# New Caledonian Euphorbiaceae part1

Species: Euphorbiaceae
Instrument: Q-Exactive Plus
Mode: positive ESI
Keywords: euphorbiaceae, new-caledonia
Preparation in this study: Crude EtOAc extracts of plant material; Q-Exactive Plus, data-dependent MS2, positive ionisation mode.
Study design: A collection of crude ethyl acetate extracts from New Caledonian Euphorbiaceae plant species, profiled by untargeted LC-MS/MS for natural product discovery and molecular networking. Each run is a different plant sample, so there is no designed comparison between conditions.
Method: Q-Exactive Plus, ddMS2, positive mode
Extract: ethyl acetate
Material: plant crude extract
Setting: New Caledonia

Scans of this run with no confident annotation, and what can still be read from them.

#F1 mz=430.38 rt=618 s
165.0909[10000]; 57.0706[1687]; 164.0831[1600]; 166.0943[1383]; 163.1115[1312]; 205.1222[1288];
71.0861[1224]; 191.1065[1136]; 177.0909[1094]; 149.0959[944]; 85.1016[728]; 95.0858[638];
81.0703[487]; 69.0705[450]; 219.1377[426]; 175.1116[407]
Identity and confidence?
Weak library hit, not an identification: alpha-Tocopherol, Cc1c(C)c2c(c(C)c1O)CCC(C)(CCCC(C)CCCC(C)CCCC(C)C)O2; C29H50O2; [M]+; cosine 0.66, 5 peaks. No formula scored well. Small ions: 163.1115 C11H15O+, 149.0959 C10H13O+, 95.0858 C7H11+, 85.1016 C6H13+, 71.0861 C5H11+.

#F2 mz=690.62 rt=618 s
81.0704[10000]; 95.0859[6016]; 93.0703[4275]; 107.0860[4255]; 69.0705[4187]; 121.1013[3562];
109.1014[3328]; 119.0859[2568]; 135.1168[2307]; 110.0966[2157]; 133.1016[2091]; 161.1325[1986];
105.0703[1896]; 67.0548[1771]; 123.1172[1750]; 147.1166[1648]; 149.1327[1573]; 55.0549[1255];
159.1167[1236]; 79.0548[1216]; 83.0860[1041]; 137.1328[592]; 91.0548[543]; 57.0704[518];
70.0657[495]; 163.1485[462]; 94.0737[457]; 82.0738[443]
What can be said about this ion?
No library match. No formula scored well. Small ions: 161.1325 C12H17+, 159.1167 C12H15+, 149.1327 C11H17+, 147.1166 C11H15+, 137.1328 C10H17+, 123.1172 C9H15+, 119.0859 C9H11+, 110.0966 C7H12N+, 109.1014 C8H13+, 107.0860 C8H11+, 105.0703 C8H9+, 95.0859 C7H11+, 93.0703 C7H9+, 83.0860 C6H11+, 81.0704 C6H9+, 79.0548 C6H7+.

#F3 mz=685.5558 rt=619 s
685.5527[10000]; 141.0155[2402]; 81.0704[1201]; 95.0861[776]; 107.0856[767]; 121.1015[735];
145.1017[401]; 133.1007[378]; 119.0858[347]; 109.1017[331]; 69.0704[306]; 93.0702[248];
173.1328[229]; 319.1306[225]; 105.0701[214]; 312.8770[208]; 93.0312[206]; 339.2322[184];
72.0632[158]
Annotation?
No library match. No formula scored well. Small ions: 173.1328 C13H17+, 145.1017 C11H13+, 119.0858 C9H11+, 109.1017 C8H13+, 107.0856 C8H11+, 105.0701 C8H9+, 95.0861 C7H11+, 93.0702 C7H9+, 81.0704 C6H9+, 69.0704 C5H9+.

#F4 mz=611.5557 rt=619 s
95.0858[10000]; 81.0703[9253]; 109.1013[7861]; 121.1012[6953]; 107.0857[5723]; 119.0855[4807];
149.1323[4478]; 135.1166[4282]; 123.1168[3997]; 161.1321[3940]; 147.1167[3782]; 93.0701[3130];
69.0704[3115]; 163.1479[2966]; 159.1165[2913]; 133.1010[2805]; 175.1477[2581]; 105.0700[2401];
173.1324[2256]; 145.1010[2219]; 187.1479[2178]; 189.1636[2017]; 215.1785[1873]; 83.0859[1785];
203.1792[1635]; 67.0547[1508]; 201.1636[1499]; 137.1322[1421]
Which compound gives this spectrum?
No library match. No formula scored well. Small ions: 173.1324 C13H17+, 163.1479 C12H19+, 159.1165 C12H15+, 149.1323 C11H17+, 147.1167 C11H15+, 145.1010 C11H13+, 137.1322 C10H17+, 123.1168 C9H15+, 119.0855 C9H11+, 109.1013 C8H13+, 107.0857 C8H11+, 105.0700 C8H9+, 95.0858 C7H11+, 93.0701 C7H9+, 83.0859 C6H11+, 81.0703 C6H9+, 69.0704 C5H9+, 67.0547 C5H7+.

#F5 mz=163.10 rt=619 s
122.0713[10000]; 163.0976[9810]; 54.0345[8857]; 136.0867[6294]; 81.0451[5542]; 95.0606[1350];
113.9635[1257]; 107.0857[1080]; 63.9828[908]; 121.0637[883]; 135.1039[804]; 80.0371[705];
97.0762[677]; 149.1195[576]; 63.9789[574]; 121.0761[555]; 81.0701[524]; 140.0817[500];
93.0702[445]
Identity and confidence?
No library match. No formula scored well. Small ions: 107.0857 C8H11+, 95.0606 C5H7N2+, 81.0451 C4H5N2+.

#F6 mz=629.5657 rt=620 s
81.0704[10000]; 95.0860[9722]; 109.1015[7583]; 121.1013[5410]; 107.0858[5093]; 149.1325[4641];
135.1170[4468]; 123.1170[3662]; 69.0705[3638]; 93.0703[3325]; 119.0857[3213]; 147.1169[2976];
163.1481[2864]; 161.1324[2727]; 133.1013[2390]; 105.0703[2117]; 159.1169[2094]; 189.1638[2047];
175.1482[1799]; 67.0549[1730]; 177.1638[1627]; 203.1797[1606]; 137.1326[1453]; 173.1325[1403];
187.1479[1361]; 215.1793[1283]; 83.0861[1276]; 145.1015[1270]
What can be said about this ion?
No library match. No formula scored well. Small ions: 173.1325 C13H17+, 163.1481 C12H19+, 161.1324 C12H17+, 159.1169 C12H15+, 149.1325 C11H17+, 147.1169 C11H15+, 145.1015 C11H13+, 137.1326 C10H17+, 123.1170 C9H15+, 119.0857 C9H11+, 109.1015 C8H13+, 107.0858 C8H11+, 105.0703 C8H9+, 95.0860 C7H11+, 93.0703 C7H9+, 83.0861 C6H11+, 81.0704 C6H9+.

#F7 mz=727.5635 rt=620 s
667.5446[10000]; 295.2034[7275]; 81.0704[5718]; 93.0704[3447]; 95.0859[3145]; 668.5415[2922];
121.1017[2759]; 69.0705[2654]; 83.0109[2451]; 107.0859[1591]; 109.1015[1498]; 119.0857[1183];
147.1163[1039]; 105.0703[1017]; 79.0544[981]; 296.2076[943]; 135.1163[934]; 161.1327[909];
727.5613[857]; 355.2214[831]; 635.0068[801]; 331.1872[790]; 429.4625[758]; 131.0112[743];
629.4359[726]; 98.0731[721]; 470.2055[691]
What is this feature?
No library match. No formula scored well. Small ions: 161.1327 C12H17+, 119.0857 C9H11+, 109.1015 C8H13+, 107.0859 C8H11+, 105.0703 C8H9+, 95.0859 C7H11+, 93.0704 C7H9+, 81.0704 C6H9+, 79.0544 C6H7+.

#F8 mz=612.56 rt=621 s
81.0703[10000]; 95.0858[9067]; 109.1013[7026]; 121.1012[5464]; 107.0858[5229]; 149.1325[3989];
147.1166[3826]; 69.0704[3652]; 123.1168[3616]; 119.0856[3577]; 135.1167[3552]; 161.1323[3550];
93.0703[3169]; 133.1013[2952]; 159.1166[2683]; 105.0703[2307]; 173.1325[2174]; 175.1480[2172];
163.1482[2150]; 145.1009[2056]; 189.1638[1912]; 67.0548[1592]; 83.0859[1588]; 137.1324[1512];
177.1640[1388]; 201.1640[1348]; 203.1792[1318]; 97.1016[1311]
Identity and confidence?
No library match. No formula scored well. Small ions: 173.1325 C13H17+, 163.1482 C12H19+, 161.1323 C12H17+, 159.1166 C12H15+, 149.1325 C11H17+, 147.1166 C11H15+, 145.1009 C11H13+, 137.1324 C10H17+, 123.1168 C9H15+, 119.0856 C9H11+, 109.1013 C8H13+, 107.0858 C8H11+, 105.0703 C8H9+, 97.1016 C7H13+, 95.0858 C7H11+, 93.0703 C7H9+, 83.0859 C6H11+, 81.0703 C6H9+, 69.0704 C5H9+.

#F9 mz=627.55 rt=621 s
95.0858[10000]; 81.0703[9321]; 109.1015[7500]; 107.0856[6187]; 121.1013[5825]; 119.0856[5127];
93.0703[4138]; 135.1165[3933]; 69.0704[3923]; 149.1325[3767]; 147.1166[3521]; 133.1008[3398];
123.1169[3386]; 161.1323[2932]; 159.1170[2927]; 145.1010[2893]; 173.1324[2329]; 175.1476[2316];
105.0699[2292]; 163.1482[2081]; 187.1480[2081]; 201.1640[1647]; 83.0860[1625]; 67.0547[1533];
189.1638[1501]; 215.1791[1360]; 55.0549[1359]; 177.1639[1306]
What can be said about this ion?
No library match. No formula scored well. Small ions: 173.1324 C13H17+, 163.1482 C12H19+, 161.1323 C12H17+, 159.1170 C12H15+, 149.1325 C11H17+, 147.1166 C11H15+, 145.1010 C11H13+, 123.1169 C9H15+, 119.0856 C9H11+, 109.1015 C8H13+, 107.0856 C8H11+, 105.0699 C8H9+, 95.0858 C7H11+, 93.0703 C7H9+, 83.0860 C6H11+, 81.0703 C6H9+, 69.0704 C5H9+, 67.0547 C5H7+.

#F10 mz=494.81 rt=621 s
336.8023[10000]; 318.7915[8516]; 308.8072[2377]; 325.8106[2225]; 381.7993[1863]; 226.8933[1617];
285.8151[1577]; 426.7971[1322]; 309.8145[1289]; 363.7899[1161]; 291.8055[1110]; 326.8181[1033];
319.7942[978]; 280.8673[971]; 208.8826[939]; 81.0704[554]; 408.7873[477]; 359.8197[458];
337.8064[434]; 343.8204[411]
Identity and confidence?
Reads as inorganic or metal-containing ion. Confidence 0.80.

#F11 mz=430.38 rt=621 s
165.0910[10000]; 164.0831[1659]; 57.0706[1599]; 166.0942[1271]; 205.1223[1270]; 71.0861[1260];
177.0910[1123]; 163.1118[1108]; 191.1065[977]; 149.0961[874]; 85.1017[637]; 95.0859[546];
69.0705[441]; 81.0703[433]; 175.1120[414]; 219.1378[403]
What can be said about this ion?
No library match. No formula scored well. Small ions: 163.1118 C11H15O+, 149.0961 C10H13O+, 95.0859 C7H11+, 85.1017 C6H13+.

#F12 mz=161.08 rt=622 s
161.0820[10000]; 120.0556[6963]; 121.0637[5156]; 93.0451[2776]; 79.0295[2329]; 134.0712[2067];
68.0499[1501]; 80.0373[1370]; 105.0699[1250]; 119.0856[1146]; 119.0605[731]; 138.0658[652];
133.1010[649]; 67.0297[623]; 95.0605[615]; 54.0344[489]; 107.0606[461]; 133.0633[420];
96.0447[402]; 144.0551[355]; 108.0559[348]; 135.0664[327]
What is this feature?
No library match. No formula scored well. Small ions: 107.0606 C6H7N2+, 96.0447 C5H6NO+, 95.0605 C5H7N2+, 93.0451 C5H5N2+, 79.0295 C4H3N2+, 68.0499 C4H6N+.

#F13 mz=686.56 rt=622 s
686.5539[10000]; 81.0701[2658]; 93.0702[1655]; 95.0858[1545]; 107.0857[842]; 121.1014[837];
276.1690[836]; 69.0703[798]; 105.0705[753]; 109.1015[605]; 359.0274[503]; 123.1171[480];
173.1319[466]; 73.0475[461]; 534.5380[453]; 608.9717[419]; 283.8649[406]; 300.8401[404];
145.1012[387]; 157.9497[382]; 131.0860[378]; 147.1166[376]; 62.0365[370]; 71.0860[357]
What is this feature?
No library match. No formula scored well. Small ions: 147.1166 C11H15+, 145.1012 C11H13+, 131.0860 C10H11+, 123.1171 C9H15+, 109.1015 C8H13+, 107.0857 C8H11+, 105.0705 C8H9+, 95.0858 C7H11+, 93.0702 C7H9+, 81.0701 C6H9+, 71.0860 C5H11+, 69.0703 C5H9+.

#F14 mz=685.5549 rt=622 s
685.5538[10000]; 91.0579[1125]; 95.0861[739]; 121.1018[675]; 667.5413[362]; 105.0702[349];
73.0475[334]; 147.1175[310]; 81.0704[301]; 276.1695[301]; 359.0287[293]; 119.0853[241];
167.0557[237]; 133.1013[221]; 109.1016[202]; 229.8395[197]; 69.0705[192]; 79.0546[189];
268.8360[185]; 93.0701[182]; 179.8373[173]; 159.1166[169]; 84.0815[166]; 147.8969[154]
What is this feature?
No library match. No formula scored well. Small ions: 159.1166 C12H15+, 119.0853 C9H11+, 109.1016 C8H13+, 105.0702 C8H9+, 93.0701 C7H9+, 81.0704 C6H9+, 79.0546 C6H7+.

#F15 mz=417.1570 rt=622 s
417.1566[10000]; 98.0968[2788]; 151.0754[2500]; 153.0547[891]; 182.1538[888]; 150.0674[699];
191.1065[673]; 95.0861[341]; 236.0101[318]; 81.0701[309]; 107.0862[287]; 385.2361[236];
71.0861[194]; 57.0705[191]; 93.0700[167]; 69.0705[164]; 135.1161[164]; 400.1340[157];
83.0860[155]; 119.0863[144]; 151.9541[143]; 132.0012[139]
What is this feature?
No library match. No formula scored well. Small ions: 153.0547 C8H9O3+, 98.0968 C6H12N+, 95.0861 C7H11+, 93.0700 C7H9+, 83.0860 C6H11+, 81.0701 C6H9+.

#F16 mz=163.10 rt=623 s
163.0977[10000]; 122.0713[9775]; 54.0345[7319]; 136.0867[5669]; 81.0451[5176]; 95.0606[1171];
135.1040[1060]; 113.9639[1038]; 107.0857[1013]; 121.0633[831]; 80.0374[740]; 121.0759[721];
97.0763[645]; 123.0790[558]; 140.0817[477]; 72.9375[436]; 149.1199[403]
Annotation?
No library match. No formula scored well. Small ions: 107.0857 C8H11+, 95.0606 C5H7N2+, 81.0451 C4H5N2+.

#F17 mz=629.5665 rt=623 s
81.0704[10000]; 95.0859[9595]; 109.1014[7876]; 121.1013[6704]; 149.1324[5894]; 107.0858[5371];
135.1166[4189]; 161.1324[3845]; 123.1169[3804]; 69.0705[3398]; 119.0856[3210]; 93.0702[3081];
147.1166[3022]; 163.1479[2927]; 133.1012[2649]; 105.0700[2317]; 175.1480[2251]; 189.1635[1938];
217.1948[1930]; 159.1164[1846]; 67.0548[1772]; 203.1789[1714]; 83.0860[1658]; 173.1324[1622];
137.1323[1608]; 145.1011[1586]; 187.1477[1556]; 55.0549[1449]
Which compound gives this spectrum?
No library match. No formula scored well. Small ions: 173.1324 C13H17+, 163.1479 C12H19+, 161.1324 C12H17+, 149.1324 C11H17+, 147.1166 C11H15+, 145.1011 C11H13+, 137.1323 C10H17+, 123.1169 C9H15+, 119.0856 C9H11+, 109.1014 C8H13+, 107.0858 C8H11+, 105.0700 C8H9+, 95.0859 C7H11+, 93.0702 C7H9+, 83.0860 C6H11+, 81.0704 C6H9+.

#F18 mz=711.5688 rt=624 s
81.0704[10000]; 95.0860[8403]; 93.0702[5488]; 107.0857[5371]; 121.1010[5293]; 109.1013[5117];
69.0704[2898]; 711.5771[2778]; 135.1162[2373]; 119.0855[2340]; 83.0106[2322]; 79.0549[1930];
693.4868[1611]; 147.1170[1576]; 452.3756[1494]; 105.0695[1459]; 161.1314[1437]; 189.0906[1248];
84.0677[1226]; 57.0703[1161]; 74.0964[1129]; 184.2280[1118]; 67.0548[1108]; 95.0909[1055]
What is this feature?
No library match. No formula scored well. Small ions: 147.1170 C11H15+, 119.0855 C9H11+, 109.1013 C8H13+, 107.0857 C8H11+, 95.0860 C7H11+, 93.0702 C7H9+, 81.0704 C6H9+, 74.0964 C4H12N+, 69.0704 C5H9+, 57.0703 C4H9+.

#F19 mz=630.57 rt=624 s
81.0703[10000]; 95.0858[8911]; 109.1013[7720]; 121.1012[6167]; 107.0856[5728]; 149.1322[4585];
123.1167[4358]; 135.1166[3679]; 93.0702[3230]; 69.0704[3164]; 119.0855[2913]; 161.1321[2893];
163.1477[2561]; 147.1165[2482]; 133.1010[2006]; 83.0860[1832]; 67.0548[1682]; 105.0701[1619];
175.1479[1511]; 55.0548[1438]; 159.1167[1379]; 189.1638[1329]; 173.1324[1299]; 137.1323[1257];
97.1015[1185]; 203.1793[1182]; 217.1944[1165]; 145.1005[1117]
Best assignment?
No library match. No formula scored well. Small ions: 173.1324 C13H17+, 159.1167 C12H15+, 149.1322 C11H17+, 147.1165 C11H15+, 137.1323 C10H17+, 123.1167 C9H15+, 119.0855 C9H11+, 109.1013 C8H13+, 107.0856 C8H11+, 105.0701 C8H9+, 97.1015 C7H13+, 95.0858 C7H11+, 93.0702 C7H9+, 83.0860 C6H11+, 81.0703 C6H9+, 69.0704 C5H9+.
